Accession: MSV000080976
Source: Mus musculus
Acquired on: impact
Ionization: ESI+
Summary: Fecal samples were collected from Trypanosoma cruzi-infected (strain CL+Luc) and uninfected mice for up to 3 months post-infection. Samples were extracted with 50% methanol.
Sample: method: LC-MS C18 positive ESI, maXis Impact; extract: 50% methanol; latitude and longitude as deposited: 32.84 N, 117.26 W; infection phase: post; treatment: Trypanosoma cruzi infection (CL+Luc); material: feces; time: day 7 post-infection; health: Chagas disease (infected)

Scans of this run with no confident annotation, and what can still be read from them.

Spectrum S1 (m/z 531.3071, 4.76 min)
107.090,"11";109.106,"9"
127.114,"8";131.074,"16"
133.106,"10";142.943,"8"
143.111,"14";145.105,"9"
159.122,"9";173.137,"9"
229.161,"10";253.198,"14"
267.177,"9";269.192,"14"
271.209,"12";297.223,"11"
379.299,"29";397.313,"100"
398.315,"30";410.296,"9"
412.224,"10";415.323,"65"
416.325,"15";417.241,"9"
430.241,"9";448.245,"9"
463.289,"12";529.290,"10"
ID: Best ion formula, uncertain: C27H48O8P+. This scan alone may not settle the call.

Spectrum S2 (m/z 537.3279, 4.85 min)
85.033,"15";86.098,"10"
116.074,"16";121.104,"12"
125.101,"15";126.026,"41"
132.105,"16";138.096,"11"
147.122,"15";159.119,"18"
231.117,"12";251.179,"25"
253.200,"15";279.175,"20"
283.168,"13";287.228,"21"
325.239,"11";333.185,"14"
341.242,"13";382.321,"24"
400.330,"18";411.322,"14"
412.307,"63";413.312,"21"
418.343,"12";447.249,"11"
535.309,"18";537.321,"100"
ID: Best ion formula, uncertain: C25H49N2O8S+. This scan alone may not settle the call. Estimated probability 0.67.
Peak formulas, by exact mass: 537.321: precursor | 412.307: C23H42NO5+ loss of C2H7NO3S | 411.322: C23H43N2O4+ loss of C2H6O4S | 400.330: C23H46NO2S+ loss of C2H3NO6 | 341.242: C18H33N2O4+ loss of C7H16O4S | 333.185: C15H29N2O4S+ | 325.239: C19H33O4+ | 253.200: C16H29S+ | 159.119: C12H15+ | 147.122: C8H19S+ | 86.098: C5H12N+
Structure candidates for C25H48N2O8S [M+H]+, most likely first: C[N+](C)(C)CC(CC(=O)[O-])OC(=O)CCCCCCCCCCCCCCC(=O)NCCS(=O)(=O)O (in silico), p=0.14 | not listed, p=0.86

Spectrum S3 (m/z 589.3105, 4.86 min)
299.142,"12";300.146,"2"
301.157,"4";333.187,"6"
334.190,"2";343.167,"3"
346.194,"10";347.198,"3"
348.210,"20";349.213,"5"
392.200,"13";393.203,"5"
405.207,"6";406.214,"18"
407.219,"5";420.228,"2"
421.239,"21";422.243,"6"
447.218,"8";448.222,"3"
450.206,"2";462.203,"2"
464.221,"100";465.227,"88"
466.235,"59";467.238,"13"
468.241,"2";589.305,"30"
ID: Likely formula C33H40N4O6 ([M+H]+, ion C33H41N4O6+). Likely class: Tetrapyrroles and derivatives. Estimated probability 0.87.
Peak formulas, by exact mass: 589.305: precursor | 466.235: C26H32N3O5+ loss of C7H9NO | 465.227: C28H33O6+ loss of C5H8N4 | 447.218: C28H31O5+ loss of C5H10N4O | 406.214: C24H28N3O3+ loss of C9H13NO3 | 348.210: C22H26N3O+ | 346.194: C22H24N3O+ | 333.187: C23H25O2+
Structure candidates for C33H40N4O6 [M+H]+, most likely first: CC=C1C(=CC2=NC(=Cc3[nH]c(CC4NC(=O)C(CC)=C4C)c(C)c3CCC(=O)O)C(CCC(=O)O)=C2C)NC(=O)C1C (in silico), p=0.13 | not listed, p=0.87
